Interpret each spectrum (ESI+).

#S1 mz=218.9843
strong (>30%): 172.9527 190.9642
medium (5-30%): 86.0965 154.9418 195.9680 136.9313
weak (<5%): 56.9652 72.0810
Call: Reads as inorganic or metal-containing ion. Observed at 19 s.

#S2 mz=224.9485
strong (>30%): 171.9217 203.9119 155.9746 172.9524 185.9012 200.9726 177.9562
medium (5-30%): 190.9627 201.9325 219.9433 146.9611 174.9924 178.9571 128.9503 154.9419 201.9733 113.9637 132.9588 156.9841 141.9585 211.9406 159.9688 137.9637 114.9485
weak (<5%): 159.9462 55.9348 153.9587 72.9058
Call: Reads as inorganic or metal-containing ion. Observed at 20 s.

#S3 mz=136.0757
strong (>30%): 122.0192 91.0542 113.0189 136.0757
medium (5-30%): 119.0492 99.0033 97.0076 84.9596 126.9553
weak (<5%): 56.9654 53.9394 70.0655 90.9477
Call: The ion is C8H10NO+. Possibly formed in the source. Some main peaks are unassigned, so the spectrum may be mixed. Observed at 20 s.

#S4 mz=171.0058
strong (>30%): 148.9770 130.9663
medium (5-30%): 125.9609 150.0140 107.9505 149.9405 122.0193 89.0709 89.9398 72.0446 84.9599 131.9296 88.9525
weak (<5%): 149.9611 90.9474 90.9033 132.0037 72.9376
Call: Reads as inorganic or metal-containing ion. Observed at 96 s.

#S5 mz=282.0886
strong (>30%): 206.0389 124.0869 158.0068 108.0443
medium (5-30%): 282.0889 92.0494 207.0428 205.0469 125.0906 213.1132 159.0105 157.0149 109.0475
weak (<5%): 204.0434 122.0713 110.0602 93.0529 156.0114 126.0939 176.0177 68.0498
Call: Unknown. Observed at 135 s.

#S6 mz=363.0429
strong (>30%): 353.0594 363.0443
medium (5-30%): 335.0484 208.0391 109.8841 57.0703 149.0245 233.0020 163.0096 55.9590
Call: Neutral losses: CO to 335.0484. Observed at 135 s.

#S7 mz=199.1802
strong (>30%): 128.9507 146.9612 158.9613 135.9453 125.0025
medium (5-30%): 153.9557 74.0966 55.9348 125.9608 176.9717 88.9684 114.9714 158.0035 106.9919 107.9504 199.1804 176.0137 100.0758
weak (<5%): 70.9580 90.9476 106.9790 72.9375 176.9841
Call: Ion formula probably C11H23N2O+. This ion alone may not settle the call. Some main peaks are unassigned, so the spectrum may be mixed. Observed at 167 s.

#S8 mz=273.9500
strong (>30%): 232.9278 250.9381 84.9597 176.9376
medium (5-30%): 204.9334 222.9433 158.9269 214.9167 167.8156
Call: Reads as inorganic or metal-containing ion. Observed at 171 s.

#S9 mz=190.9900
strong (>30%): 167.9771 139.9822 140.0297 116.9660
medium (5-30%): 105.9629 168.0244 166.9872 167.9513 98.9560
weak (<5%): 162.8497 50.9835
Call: Reads as inorganic or metal-containing ion. Observed at 196 s.

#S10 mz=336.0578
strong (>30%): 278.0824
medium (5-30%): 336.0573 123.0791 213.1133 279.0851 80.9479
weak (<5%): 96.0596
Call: Unassigned. Observed at 207 s.

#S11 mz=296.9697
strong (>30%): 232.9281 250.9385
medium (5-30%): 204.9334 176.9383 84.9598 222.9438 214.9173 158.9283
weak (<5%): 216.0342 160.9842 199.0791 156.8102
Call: Reads as inorganic or metal-containing ion. Observed at 222 s.

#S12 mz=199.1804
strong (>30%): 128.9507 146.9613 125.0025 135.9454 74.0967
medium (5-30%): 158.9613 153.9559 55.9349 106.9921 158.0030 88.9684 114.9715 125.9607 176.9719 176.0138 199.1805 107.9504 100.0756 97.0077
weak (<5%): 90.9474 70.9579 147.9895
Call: Ion formula probably C11H23N2O+. The call may need more than this one scan. Some main peaks are unassigned, so the spectrum may be mixed. Observed at 231 s.

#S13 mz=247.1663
strong (>30%): 124.0869 [C6H10N3+]
weak (<5%): 88.0759 247.1647 [C12H19N6+ (precursor)] 84.9600 126.1622 63.0696
Call: Ion formula probably C12H19N6+. Observed at 293 s.

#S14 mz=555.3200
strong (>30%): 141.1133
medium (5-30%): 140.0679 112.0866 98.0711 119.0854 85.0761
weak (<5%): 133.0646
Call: Unassigned. Observed at 329 s.

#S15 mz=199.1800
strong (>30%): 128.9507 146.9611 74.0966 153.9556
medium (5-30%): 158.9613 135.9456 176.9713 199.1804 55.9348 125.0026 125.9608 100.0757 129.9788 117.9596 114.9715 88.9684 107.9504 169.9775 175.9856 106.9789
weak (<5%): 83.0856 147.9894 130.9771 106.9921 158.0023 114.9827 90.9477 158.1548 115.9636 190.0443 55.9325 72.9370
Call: Ion formula probably C11H23N2O+. This scan alone may not settle the call. Some main peaks are unassigned, so the spectrum may be mixed. Observed at 368 s.

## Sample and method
Acquired on: Q Exactive
Sample metadata: method: C18 reversed-phase, positive mode, Q Exactive; run type: blank
Data set: SEED - - part 1 Jan 2018
Keywords: SEED, Human
